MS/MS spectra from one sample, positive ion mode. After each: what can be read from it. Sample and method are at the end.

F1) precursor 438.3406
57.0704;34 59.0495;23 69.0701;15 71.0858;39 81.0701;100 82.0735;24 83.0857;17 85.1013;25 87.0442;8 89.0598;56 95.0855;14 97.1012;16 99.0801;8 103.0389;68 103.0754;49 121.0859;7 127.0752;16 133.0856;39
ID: Best ion formula, uncertain: C22H48NO7+. The call may need more than this one scan. (p = 0.58). Retention 22.7 min.
Peak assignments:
- 57.0704 = C4H9+
- 59.0495 = C3H7O+
- 69.0701 = C5H9+
- 71.0858 = C5H11+
- 81.0701 = C6H9+
- 83.0857 = C6H11+
- 85.1013 = C6H13+
- 87.0442 = C4H7O2+
- 89.0598 = C4H9O2+
- 95.0855 = C7H11+
- 97.1012 = C7H13+
- 99.0801 = C6H11O+
- 103.0389 = C4H7O3+
- 103.0754 = C5H11O2+
- 121.0859 = C5H13O3+
- 127.0752 = C7H11O2+
- 133.0856 = C6H13O3+

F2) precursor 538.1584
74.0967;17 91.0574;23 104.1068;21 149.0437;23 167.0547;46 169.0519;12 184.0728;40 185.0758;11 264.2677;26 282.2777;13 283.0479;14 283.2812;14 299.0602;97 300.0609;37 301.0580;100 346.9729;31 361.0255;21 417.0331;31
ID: Low-mass fragments fit 104.1068 C5H14NO+, 74.0967 C4H12N+. No confident formula. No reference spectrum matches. Retention 22.9 min.

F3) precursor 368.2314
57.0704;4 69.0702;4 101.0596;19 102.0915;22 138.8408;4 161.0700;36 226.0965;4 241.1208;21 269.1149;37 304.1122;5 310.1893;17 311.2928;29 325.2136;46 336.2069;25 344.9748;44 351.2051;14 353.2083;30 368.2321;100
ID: Precursor loses NH3 to 351.2051, CH4O to 336.2069. Low-mass fragments fit 102.0915 C5H12NO+, 101.0596 C5H9O2+, 69.0702 C5H9+, 57.0704 C4H9+. No confident formula. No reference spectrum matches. Retention 22.9 min.

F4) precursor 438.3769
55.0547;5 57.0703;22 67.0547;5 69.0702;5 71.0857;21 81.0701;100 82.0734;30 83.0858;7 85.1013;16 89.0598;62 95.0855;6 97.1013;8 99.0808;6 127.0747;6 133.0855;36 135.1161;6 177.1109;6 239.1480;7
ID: Best ion formula, uncertain: C23H52NO6+. (p = 0.71). Retention 23.0 min.
Peak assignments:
- 55.0547 = C4H7+
- 57.0703 = C4H9+
- 67.0547 = C5H7+
- 69.0702 = C5H9+
- 71.0857 = C5H11+
- 81.0701 = C6H9+
- 83.0858 = C6H11+
- 85.1013 = C6H13+
- 95.0855 = C7H11+
- 97.1013 = C7H13+
- 99.0808 = C6H11O+
- 127.0747 = C7H11O2+
- 135.1161 = C10H15+
- 239.1480 = C10H23O6+
Ranked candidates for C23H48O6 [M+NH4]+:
- 2-[2-[2-[2-(2-tridecoxyethoxy)ethoxy]ethoxy]ethoxy]ethanol, CCCCCCCCCCCCCOCCOCCOCCOCCOCCO (0.35)
- other (0.65)

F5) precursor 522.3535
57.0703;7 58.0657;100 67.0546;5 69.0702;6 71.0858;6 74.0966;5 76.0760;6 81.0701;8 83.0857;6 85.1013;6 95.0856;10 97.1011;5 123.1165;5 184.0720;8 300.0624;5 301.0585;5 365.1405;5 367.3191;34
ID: Best ion formula, uncertain: C26H53NO7P+. (p = 0.59). Retention 23.0 min.
Peak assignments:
- 57.0703 = C4H9+
- 58.0657 = C3H8N+
- 67.0546 = C5H7+
- 69.0702 = C5H9+
- 71.0858 = C5H11+
- 74.0966 = C4H12N+
- 76.0760 = C3H10NO+
- 81.0701 = C6H9+
- 83.0857 = C6H11+
- 85.1013 = C6H13+
- 95.0856 = C7H11+
- 97.1011 = C7H13+
- 123.1165 = C9H15+
- 184.0720 = C5H15NO4P+
- 367.3191 = C23H43O3+

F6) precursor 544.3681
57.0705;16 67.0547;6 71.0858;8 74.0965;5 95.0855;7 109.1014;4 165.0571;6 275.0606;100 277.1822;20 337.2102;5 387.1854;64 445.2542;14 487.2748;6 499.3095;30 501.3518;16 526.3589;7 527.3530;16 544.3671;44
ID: Low-mass fragments fit 95.0855 C7H11+, 74.0965 C4H12N+, 71.0858 C5H11+, 67.0547 C5H7+. No confident formula. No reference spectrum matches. Retention 23.0 min.

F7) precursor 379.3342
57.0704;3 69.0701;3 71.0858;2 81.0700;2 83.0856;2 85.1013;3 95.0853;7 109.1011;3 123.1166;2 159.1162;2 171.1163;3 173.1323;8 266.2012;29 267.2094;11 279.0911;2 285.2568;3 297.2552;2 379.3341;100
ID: Best ion formula, uncertain: C28H43+. (p = 0.73). Retention 23.1 min.
Peak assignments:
- 57.0704 = C4H9+
- 69.0701 = C5H9+
- 71.0858 = C5H11+
- 81.0700 = C6H9+
- 83.0856 = C6H11+
- 85.1013 = C6H13+
- 95.0853 = C7H11+
- 109.1011 = C8H13+
- 123.1166 = C9H15+
- 159.1162 = C12H15+
- 171.1163 = C13H15+
- 173.1323 = C13H17+
- 267.2094 = C20H27+
- 285.2568 = C21H33+ loss of C7H10
- 379.3341 = C28H43+ (precursor)

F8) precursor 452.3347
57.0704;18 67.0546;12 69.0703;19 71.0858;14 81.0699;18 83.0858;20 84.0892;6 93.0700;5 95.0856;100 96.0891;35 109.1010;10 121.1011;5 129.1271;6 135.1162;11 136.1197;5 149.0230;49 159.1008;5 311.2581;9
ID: Best ion formula, uncertain: C26H46NO5+. (p = 0.81). Retention 23.2 min.
Peak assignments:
- 57.0704 = C4H9+
- 67.0546 = C5H7+
- 69.0703 = C5H9+
- 71.0858 = C5H11+
- 81.0699 = C6H9+
- 83.0858 = C6H11+
- 93.0700 = C7H9+
- 95.0856 = C7H11+
- 109.1010 = C8H13+
- 121.1011 = C9H13+
- 129.1271 = C8H17O+
- 135.1162 = C10H15+
- 149.0230 = C8H5O3+
- 159.1008 = C8H15O3+
- 311.2581 = C19H35O3+

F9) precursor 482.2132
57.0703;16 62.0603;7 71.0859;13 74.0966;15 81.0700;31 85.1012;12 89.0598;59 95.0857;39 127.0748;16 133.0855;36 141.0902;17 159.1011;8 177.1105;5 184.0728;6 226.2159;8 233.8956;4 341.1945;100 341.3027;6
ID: Precursor loses C2H8NO4P to 341.1945. Low-mass fragments fit 159.1011 C8H15O3+, 133.0855 C6H13O3+, 127.0748 C7H11O2+, 95.0857 C7H11+, 89.0598 C4H9O2+, 85.1012 C6H13+, 81.0700 C6H9+, 74.0966 C4H12N+, 71.0859 C5H11+, 62.0603 C2H8NO+, 57.0703 C4H9+. Ranked ion formulas (unconfirmed): C27H32NO7+ 0.09. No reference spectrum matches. Retention 23.2 min.

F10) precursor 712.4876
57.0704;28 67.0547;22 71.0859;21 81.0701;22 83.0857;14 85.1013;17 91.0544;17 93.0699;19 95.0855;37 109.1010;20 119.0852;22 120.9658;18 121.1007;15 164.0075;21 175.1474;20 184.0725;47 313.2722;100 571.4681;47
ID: Best ion formula, uncertain: C39H71NO8P+. Class: Glycerophospholipids. (p = 0.88). Retention 23.2 min.
Peak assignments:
- 57.0704 = C4H9+
- 67.0547 = C5H7+
- 71.0859 = C5H11+
- 81.0701 = C6H9+
- 83.0857 = C6H11+
- 85.1013 = C6H13+
- 91.0544 = C7H7+
- 93.0699 = C7H9+
- 95.0855 = C7H11+
- 109.1010 = C8H13+
- 119.0852 = C9H11+
- 121.1007 = C9H13+
- 175.1474 = C13H19+
- 184.0725 = C5H15NO4P+
- 313.2722 = C19H37O3+

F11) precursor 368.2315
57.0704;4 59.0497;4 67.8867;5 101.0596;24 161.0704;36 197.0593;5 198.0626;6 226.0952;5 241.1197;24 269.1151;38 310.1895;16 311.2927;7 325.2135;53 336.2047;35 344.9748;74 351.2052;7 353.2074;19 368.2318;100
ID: Low-mass fragments fit 101.0596 C5H9O2+. No confident formula. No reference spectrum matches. Retention 23.3 min.

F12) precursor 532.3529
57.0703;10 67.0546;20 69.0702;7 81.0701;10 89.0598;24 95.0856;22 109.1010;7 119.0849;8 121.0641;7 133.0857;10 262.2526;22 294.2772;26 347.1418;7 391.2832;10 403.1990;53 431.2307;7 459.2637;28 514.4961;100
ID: Best ion formula, uncertain: C31H51NO4P+. This ion alone may not settle the call. Retention 23.4 min.

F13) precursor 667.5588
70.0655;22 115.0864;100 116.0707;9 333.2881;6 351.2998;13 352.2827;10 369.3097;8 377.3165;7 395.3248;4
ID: C39H75N2O6+; most likely C39H74N2O6 as [M+H]+. No structure assigned. (p = 0.86). Retention 23.4 min.
Peak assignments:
- 70.0655 = C4H8N+
- 115.0864 = C5H11N2O+
- 116.0707 = C5H10NO2+
- 333.2881 = C21H37N2O+
- 351.2998 = C21H39N2O2+
- 352.2827 = C21H38NO3+
- 369.3097 = C21H41N2O3+
- 377.3165 = C23H41N2O2+
- 395.3248 = C23H43N2O3+
Ranked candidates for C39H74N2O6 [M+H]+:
- CCCCCCC=CCCCCCCCC(O)CC(=O)OC(CCCCCCCCCCCCC)CC(=O)NC(CCCN)C(=O)O (in silico) (0.11)
- other (0.89)

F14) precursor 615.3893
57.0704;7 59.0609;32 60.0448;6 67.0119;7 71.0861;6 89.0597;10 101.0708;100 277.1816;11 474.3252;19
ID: Low-mass fragments fit 101.0708 C4H9N2O+, 89.0597 C4H9O2+, 60.0448 C2H6NO+, 57.0704 C4H9+. No confident formula. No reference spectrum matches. Retention 23.4 min.

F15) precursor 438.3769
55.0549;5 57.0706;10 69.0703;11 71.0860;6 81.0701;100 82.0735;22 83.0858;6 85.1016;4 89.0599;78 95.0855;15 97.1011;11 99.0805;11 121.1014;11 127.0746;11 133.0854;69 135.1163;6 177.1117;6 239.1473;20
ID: Best ion formula, uncertain: C23H52NO6+. (p = 0.71). Retention 23.6 min.
Peak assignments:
- 55.0549 = C4H7+
- 57.0706 = C4H9+
- 69.0703 = C5H9+
- 71.0860 = C5H11+
- 81.0701 = C6H9+
- 83.0858 = C6H11+
- 85.1016 = C6H13+
- 95.0855 = C7H11+
- 97.1011 = C7H13+
- 99.0805 = C6H11O+
- 121.1014 = C9H13+
- 127.0746 = C7H11O2+
- 135.1163 = C10H15+
Ranked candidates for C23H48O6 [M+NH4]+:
- 2-[2-[2-[2-(2-tridecoxyethoxy)ethoxy]ethoxy]ethoxy]ethanol, CCCCCCCCCCCCCOCCOCCOCCOCCOCCO (0.35)
- other (0.65)

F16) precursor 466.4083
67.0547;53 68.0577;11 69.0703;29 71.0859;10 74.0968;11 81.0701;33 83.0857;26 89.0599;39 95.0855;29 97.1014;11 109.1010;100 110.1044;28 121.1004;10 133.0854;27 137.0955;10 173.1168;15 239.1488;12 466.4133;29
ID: Best ion formula, uncertain: C25H56NO6+. The call may need more than this one scan. (p = 0.64). Retention 23.6 min.
Peak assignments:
- 67.0547 = C5H7+
- 69.0703 = C5H9+
- 71.0859 = C5H11+
- 81.0701 = C6H9+
- 83.0857 = C6H11+
- 95.0855 = C7H11+
- 97.1014 = C7H13+
- 109.1010 = C8H13+
- 121.1004 = C9H13+
- 137.0955 = C9H13O+
- 173.1168 = C9H17O3+
- 239.1488 = C10H23O6+
- 466.4133 = C25H56NO6+ (precursor)
Ranked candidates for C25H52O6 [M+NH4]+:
- CCCCCCCCCCCCCCCOCCOCCOCCOCCOCCO (0.16)
- other (0.84)

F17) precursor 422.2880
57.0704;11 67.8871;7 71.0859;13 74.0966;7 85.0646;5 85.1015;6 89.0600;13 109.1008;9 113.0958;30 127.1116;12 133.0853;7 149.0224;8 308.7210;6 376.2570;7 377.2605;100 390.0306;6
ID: Best ion formula, uncertain: C24H40NO5+. Much of the strong signal is not assigned to this ion. Retention 23.6 min.

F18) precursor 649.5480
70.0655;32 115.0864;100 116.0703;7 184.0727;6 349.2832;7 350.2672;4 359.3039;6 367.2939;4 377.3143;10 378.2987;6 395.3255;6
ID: Tentatively CCCCCCC=CCCCCCCCC(=O)OC(C=CCCCCCCCC)CCCCCCC(=O)NC(CCCN)C(=O)O or a related isomer (C39H72N2O5, [M+H]+). (p = 0.52). Retention 23.7 min.
Peak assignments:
- 70.0655 = C4H8N+
- 115.0864 = C5H11N2O+
- 116.0703 = C5H10NO2+
- 349.2832 = C21H37N2O2+
- 350.2672 = C21H36NO3+
- 359.3039 = C23H39N2O+
- 367.2939 = C21H39N2O3+
- 377.3143 = C23H41N2O2+
- 378.2987 = C23H40NO3+
- 395.3255 = C23H43N2O3+
Ranked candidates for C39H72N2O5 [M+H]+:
- CCCCCCC=CCCCCCCCC(=O)OC(C=CCCCCCCCC)CCCCCCC(=O)NC(CCCN)C(=O)O (0.15)
- other (0.85)

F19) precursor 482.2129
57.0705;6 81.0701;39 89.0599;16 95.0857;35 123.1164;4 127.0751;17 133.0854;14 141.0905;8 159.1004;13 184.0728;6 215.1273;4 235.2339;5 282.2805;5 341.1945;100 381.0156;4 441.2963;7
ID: Precursor loses C2H8NO4P to 341.1945. Low-mass fragments fit 141.0905 C8H13O2+, 133.0854 C6H13O3+, 127.0751 C7H11O2+, 95.0857 C7H11+, 89.0599 C4H9O2+, 81.0701 C6H9+. Ranked ion formulas (unconfirmed): C25H33NNaO7+ 0.17. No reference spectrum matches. Retention 23.8 min.

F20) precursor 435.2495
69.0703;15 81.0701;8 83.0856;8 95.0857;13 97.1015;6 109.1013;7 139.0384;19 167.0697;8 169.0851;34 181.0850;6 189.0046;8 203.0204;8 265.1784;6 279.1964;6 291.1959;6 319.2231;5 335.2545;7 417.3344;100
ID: Low-mass fragments fit 139.0384 C7H7O3+, 109.1013 C8H13+, 97.1015 C7H13+, 95.0857 C7H11+, 83.0856 C6H11+, 81.0701 C6H9+, 69.0703 C5H9+. No confident formula. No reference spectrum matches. Retention 23.8 min.

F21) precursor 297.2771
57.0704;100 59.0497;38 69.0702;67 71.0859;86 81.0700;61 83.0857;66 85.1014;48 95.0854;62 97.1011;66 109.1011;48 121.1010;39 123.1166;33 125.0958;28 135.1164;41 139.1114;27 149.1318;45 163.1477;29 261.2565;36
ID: A weak lead: FA 18:1 methyl ester, C19H36O2, [M+H]+. (p = 0.62). Retention 23.8 min.
Peak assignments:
- 57.0704 = C4H9+
- 59.0497 = C3H7O+
- 69.0702 = C5H9+
- 71.0859 = C5H11+
- 81.0700 = C6H9+
- 83.0857 = C6H11+
- 85.1014 = C6H13+
- 95.0854 = C7H11+
- 97.1011 = C7H13+
- 109.1011 = C8H13+
- 121.1010 = C9H13+
- 123.1166 = C9H15+
- 125.0958 = C8H13O+
- 135.1164 = C10H15+
- 139.1114 = C9H15O+
- 149.1318 = C11H17+
- 163.1477 = C12H19+
- 261.2565 = C19H33+ loss of 2 H2O

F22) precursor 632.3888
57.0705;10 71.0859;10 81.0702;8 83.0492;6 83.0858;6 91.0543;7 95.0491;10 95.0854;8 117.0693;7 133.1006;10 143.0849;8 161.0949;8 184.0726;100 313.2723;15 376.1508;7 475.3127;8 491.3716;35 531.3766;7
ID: Best ion formula, uncertain: C32H59NO9P+. Class: Glycerophospholipids. (p = 0.58). Retention 23.9 min.
Peak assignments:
- 57.0705 = C4H9+
- 71.0859 = C5H11+
- 81.0702 = C6H9+
- 83.0492 = C5H7O+
- 83.0858 = C6H11+
- 91.0543 = C7H7+
- 95.0491 = C6H7O+
- 95.0854 = C7H11+
- 117.0693 = C9H9+
- 133.1006 = C10H13+
- 143.0849 = C11H11+
- 161.0949 = C11H13O+
- 184.0726 = C5H15NO4P+
- 313.2723 = C19H37O3+
- 376.1508 = C16H27NO7P+
- 491.3716 = C30H51O5+

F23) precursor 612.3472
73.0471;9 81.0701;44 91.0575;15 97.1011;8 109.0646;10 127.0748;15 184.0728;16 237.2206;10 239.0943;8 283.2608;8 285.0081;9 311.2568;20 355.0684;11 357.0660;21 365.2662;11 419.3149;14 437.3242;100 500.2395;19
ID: Low-mass fragments fit 127.0748 C7H11O2+, 109.0646 C7H9O+, 97.1011 C7H13+, 81.0701 C6H9+. No confident formula. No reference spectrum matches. Retention 23.9 min.

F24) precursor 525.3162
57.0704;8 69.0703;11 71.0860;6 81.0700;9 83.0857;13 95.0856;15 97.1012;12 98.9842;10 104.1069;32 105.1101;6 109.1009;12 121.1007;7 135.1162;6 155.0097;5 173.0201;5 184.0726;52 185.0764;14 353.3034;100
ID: Low-mass fragments fit 135.1162 C10H15+, 121.1007 C9H13+, 109.1009 C8H13+, 104.1069 C5H14NO+, 97.1012 C7H13+, 95.0856 C7H11+, 83.0857 C6H11+, 81.0700 C6H9+, 71.0860 C5H11+, 69.0703 C5H9+, 57.0704 C4H9+. No confident formula. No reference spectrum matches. Retention 23.9 min.

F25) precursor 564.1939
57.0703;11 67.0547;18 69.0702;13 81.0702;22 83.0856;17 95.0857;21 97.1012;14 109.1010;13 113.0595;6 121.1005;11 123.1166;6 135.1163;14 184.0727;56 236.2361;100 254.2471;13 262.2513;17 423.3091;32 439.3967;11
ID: Low-mass fragments fit 135.1163 C10H15+, 123.1166 C9H15+, 121.1005 C9H13+, 113.0595 C6H9O2+, 109.1010 C8H13+, 97.1012 C7H13+, 95.0857 C7H11+, 83.0856 C6H11+, 81.0702 C6H9+, 69.0702 C5H9+, 67.0547 C5H7+, 57.0703 C4H9+. No confident formula. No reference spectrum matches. Retention 23.9 min.

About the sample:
Organism: Pseudovibrio ascidiaceicola
Instrument: Q Exactive Plus
Preparation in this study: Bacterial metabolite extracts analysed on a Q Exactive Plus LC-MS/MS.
Material: bacterial metabolite extract
Setting: Wadden Sea isolate
Data set: microbeMASST submission MPI Bremen
